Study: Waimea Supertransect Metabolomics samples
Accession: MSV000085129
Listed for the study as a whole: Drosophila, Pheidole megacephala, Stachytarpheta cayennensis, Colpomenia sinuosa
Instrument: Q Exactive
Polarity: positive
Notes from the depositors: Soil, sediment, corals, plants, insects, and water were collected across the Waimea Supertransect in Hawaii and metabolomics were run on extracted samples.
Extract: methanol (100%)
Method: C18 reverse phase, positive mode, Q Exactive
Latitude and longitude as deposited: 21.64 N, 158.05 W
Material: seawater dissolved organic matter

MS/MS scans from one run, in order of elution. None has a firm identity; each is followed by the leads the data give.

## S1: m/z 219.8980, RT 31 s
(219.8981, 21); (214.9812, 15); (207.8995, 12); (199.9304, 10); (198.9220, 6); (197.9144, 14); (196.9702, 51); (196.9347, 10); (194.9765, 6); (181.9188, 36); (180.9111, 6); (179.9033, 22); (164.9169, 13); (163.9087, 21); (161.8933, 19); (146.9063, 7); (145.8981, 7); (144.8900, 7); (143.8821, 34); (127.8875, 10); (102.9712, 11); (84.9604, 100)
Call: Likely inorganic or metal-containing ion.

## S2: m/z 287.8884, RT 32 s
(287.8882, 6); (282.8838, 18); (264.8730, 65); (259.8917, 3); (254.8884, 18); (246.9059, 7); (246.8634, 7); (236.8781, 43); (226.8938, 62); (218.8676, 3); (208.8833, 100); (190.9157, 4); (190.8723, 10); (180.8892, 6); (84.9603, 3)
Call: Likely inorganic or metal-containing ion.

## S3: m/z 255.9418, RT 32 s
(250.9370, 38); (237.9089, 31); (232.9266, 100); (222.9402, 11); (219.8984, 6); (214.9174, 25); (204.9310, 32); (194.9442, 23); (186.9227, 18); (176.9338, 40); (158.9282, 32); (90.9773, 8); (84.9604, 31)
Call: Likely inorganic or metal-containing ion.

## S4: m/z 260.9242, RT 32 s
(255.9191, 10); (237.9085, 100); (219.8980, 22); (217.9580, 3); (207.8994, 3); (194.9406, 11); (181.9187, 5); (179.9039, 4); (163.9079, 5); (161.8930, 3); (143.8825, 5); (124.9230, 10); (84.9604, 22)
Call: Likely inorganic or metal-containing ion.

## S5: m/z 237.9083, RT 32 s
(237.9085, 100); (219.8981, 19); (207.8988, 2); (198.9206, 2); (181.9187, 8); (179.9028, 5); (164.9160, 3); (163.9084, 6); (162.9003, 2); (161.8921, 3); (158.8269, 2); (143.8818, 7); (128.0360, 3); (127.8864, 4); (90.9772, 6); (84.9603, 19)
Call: Likely inorganic or metal-containing ion.

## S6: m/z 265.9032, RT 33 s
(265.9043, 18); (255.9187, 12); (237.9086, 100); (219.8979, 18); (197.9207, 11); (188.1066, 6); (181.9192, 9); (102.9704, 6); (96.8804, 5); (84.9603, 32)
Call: Likely inorganic or metal-containing ion.

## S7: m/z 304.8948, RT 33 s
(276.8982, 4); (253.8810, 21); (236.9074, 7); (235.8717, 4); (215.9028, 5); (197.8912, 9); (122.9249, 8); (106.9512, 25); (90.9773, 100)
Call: Likely inorganic or metal-containing ion.

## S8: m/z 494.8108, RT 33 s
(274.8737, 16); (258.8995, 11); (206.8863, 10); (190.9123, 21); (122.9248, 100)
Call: Likely inorganic or metal-containing ion.

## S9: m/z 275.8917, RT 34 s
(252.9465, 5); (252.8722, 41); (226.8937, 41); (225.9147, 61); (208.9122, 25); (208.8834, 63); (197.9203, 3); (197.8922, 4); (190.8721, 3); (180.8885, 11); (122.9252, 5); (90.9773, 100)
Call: Likely inorganic or metal-containing ion.

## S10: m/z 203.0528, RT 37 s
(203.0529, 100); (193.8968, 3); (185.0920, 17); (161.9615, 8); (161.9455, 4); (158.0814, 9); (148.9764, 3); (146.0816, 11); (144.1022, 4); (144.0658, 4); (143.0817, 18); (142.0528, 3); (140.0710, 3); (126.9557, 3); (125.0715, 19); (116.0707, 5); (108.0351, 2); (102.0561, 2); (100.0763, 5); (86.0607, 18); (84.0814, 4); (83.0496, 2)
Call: No formula scored well. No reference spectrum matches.

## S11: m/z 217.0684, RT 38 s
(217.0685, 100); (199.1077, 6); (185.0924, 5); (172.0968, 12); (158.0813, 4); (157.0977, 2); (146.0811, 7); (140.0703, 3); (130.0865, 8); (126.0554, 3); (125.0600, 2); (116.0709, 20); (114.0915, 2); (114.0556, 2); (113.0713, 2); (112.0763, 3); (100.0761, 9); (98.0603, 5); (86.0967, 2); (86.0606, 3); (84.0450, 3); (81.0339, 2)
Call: Small ions: 126.0554 C6H8NO2+, 114.0556 C5H8NO2+, 113.0713 C5H9N2O+, 112.0763 C6H10NO+, 98.0603 C5H8NO+, 86.0606 C4H8NO+, 84.0450 C4H6NO+, 81.0339 C5H5O+. No formula scored well. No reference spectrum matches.

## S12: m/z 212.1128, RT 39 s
(163.0603, 47) "C6H11O5+ (CH7NO lost)"; (152.0710, 3); (145.0498, 57) "C6H9O4+ (CH9NO2 lost)"; (127.0393, 48) "C6H7O3+ (CH11NO3 lost)"; (115.0396, 3); (109.0291, 5) "C6H5O2+ (CH13NO4 lost)"; (99.0448, 6) "C5H7O2+ (C2H11NO4 lost)"; (97.0290, 29) "C5H5O2+ (C2H13NO4 lost)"; (91.0396, 43) "C3H7O3+ (C4H11NO3 lost)"; (87.0447, 3); (85.0291, 100) "C4H5O2+ (C3H13NO4 lost)"
Call: [M+NH4]+ of C7H14O6; a weak lead is Methyl beta-galactoside, COC1OC(CO)C(O)C(O)C1O or something close to it.
Ranked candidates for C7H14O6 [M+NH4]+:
0.51 Methyl beta-galactoside, COC1OC(CO)C(O)C(O)C1O
0.11 1-(5-hydroxy-4-methoxy-1,3-dioxan-2-yl)ethane-1,2-diol, COC1OC(C(O)CO)OCC1O
0.38 something else

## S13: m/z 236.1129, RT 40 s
(204.1231, 9); (204.0870, 18) "C8H14NO5+ (CH4O lost)"; (186.1127, 13); (186.0764, 21) "C8H12NO4+ (CH6O2 lost)"; (168.1020, 3); (168.0657, 18) "C8H10NO3+ (CH8O3 lost)"; (156.1022, 5) "C8H14NO2+ (CH4O4 lost)"; (144.0657, 37) "C6H10NO3+ (C3H8O3 lost)"; (141.0548, 3); (138.0551, 100) "C7H8NO2+ (C2H10O4 lost)"; (127.0394, 4); (126.0553, 76) "C6H8NO2+ (C3H10O4 lost)"; (111.0446, 5) "C6H7O2+ (C3H11NO4 lost)"; (98.0607, 11) "C5H8NO+ (C4H10O5 lost)"; (97.0290, 5) "C5H5O2+ (C4H13NO4 lost)"; (96.0450, 11) "C5H6NO+ (C4H12O5 lost)"; (95.0495, 5) "C6H7O+ (C3H11NO5 lost)"; (84.0451, 28) "C4H6NO+ (C5H12O5 lost)"
Call: [M+H]+ of C9H17NO6; probably Methyl 2-acetamido-2-deoxy-glucopyranoside, COC1OC(CO)C(O)C(O)C1NC(C)=O or a near isomer.

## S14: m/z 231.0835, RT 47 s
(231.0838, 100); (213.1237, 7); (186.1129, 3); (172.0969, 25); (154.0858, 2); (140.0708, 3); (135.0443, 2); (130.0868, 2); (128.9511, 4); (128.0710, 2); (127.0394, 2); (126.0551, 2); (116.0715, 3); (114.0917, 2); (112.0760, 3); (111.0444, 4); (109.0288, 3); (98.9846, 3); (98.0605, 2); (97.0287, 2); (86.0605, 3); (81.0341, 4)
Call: Best ion formula, uncertain: C8H16NaO6+. The call may need more than this one scan.

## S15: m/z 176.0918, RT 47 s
(176.0931, 8) "precursor"; (159.0653, 12) "C7H11O4+ (NH3 lost)"; (158.0814, 10) "C7H12NO3+ (H2O lost)"; (144.1021, 10); (144.0657, 41) "C6H10NO3+ (CH4O lost)"; (130.0863, 4) "C6H12NO2+ (CH2O2 lost)"; (125.0030, 4); (118.0867, 10) "C5H12NO2+ (C2H2O2 lost)"; (116.0710, 64) "C5H10NO2+ (C2H4O2 lost)"; (115.0757, 8) "C6H11O2+ (CH3NO2 lost)"; (102.0555, 10) "C4H8NO2+ (C3H6O2 lost)"; (100.0763, 11) "C5H10NO+ (C2H4O3 lost)"; (98.0607, 13) "C5H8NO+ (C2H6O3 lost)"; (84.0451, 100) "C4H6NO+ (C3H8O3 lost)"
Call: [M+H]+ of C7H13NO4; best candidate, uncertain: dimethyl 2-aminopentanedioate, COC(=O)CCC(N)C(=O)OC.
Ranked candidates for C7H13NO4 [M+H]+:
0.69 dimethyl 2-aminopentanedioate, COC(=O)CCC(N)C(=O)OC
0.31 something else

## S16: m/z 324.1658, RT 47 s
(292.1393, 74) "C12H22NO7+ (CH4O lost)"; (274.1305, 13) "C12H20NO6+ (CH6O2 lost)"; (264.1454, 7) "C11H22NO6+ (C2H4O2 lost)"; (194.1030, 9) "C7H16NO5+ (C6H10O3 lost)"; (190.1084, 8) "C8H16NO4+ (C5H10O4 lost)"; (162.0762, 100) "C6H12NO4+ (C7H14O4 lost)"; (160.0975, 9) "C7H14NO3+ (C6H12O5 lost)"; (146.0814, 35) "C6H12NO3+ (C7H14O5 lost)"; (144.0664, 15) "C6H10NO3+ (C7H16O5 lost)"; (138.0551, 10) "C7H8NO2+ (C6H18O6 lost)"; (130.0870, 12) "C6H12NO2+ (C7H14O6 lost)"; (126.0559, 18) "C6H8NO2+ (C7H18O6 lost)"; (116.0706, 36) "C5H10NO2+"; (111.0445, 7) "C6H7O2+"; (103.0394, 9) "C4H7O3+"; (102.0559, 9) "C4H8NO2+"; (98.0607, 11) "C5H8NO+"; (96.0451, 13) "C5H6NO+"; (95.0497, 7) "C6H7O+"; (85.0291, 8) "C4H5O2+"; (84.0450, 25) "C4H6NO+"; (83.0497, 8) "C5H7O+"
Call: Best ion formula, uncertain: C13H26NO8+.
Ranked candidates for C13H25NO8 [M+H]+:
0.32 beta-Tyvp-(1->3)-GalpN-OMe, COC1OC(CO)C(O)C(OC2OC(C)C(O)CC2O)C1N
0.07 CC1COC(CO)C(OC2OC(CO)C(O)C(O)C2N)C1O
0.05 COC1OC(CCC2NCC(O)C(O)C2O)C(O)C(O)C1O
0.56 something else

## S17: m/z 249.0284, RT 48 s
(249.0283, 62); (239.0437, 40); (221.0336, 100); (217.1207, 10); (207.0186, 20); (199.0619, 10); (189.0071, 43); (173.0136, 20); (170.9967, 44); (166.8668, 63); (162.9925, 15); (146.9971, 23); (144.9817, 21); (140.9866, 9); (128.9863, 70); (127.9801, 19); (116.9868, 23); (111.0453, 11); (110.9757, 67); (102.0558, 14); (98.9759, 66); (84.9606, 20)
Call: Reads as calcium adduct ion (CaC7H13O7+).

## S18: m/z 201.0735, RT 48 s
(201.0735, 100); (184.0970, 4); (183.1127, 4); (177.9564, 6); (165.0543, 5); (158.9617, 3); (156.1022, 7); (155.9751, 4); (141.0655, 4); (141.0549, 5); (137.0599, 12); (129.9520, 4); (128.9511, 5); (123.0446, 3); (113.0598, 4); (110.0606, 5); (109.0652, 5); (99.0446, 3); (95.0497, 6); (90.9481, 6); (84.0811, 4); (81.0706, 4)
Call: Likely inorganic or metal-containing ion. A better scan would help confirm this.

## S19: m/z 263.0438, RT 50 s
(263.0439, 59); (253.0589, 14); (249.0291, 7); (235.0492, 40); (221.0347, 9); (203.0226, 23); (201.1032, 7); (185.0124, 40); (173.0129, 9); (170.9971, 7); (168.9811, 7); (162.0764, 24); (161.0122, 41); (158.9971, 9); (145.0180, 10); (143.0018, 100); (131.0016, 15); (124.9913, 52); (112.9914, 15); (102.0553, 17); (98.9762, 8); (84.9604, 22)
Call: Reads as calcium adduct ion (CaC8H15O7+).

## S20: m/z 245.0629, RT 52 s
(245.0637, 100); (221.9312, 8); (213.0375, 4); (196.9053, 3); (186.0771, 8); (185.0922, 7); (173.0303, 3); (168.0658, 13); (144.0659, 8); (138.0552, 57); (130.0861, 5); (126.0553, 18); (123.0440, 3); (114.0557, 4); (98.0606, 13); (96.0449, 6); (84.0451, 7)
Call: No formula scored well. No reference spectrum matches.

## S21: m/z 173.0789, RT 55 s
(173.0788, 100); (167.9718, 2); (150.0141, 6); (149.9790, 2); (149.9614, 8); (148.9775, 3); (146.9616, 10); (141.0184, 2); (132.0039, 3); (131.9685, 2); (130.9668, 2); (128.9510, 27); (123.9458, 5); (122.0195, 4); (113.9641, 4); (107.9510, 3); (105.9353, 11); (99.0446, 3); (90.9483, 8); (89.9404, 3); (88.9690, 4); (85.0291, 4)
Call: Likely inorganic or metal-containing ion. A better scan would help confirm this.

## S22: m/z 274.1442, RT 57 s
(274.1443, 18) "precursor"; (242.1178, 100) "C15H16NO2+ (CH4O lost)"; (224.1071, 4); (214.1229, 17) "C14H16NO+ (C2H4O2 lost)"; (198.1280, 51) "C14H16N+ (C2H4O3 lost)"; (196.1126, 6) "C14H14N+ (C2H6O3 lost)"; (186.1281, 18) "C13H16N+ (C3H4O3 lost)"; (185.1201, 4); (183.1047, 7); (182.0967, 14) "C13H12N+ (C3H8O3 lost)"; (170.0964, 4) "C12H12N+ (C4H8O3 lost)"
Call: Likely beta-ERYTHROIDINE, COC1C=CC2=CCN3CCC4=C(CC(=O)OC4)C23C1 (C16H19NO3, [M+H]+).
Ranked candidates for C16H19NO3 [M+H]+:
0.72 beta-ERYTHROIDINE, COC1C=CC2=CCN3CCC4=C(CC(=O)OC4)C23C1
0.28 something else
